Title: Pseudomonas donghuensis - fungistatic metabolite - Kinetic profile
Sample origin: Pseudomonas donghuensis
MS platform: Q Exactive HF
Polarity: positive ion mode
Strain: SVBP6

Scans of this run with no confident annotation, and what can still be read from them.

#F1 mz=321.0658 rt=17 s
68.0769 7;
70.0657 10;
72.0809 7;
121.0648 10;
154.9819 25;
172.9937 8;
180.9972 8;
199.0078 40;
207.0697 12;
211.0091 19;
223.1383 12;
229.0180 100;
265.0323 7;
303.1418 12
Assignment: By mass alone: 121.0648 C8H9O+, 72.0809 C4H10N+, 70.0657 C4H8N+.

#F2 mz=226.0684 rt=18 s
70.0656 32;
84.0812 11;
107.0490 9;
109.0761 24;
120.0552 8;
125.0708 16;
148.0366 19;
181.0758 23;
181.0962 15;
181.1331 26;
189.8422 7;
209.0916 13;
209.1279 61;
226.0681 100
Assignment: By mass alone: 120.0552 C6H6N3+, 84.0812 C5H10N+, 70.0656 C4H8N+. Commonly read as 84.0812 (lysine or pipecolate immonium), 70.0656 (proline immonium), though other structures fit.

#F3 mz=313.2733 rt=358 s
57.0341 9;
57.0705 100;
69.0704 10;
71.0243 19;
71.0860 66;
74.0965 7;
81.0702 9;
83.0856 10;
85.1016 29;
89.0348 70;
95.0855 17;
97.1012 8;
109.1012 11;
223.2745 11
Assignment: Likely the lipid MG 16:0 (C19H38O4, [M+H-H2O]+).
Peaks:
  m/z 109.1012 C8H13+
  m/z 97.1012 C7H13+
  m/z 95.0855 C7H11+
  m/z 85.1016 C6H13+
  m/z 83.0856 C6H11+
  m/z 81.0702 C6H9+
  m/z 71.0860 C5H11+
  m/z 69.0704 C5H9+
  m/z 57.0705 C4H9+
  m/z 57.0341 C3H5O+

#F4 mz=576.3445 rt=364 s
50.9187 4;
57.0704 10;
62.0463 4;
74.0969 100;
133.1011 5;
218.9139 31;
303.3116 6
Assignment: By mass alone: 133.1011 C10H13+, 74.0969 C4H12N+.
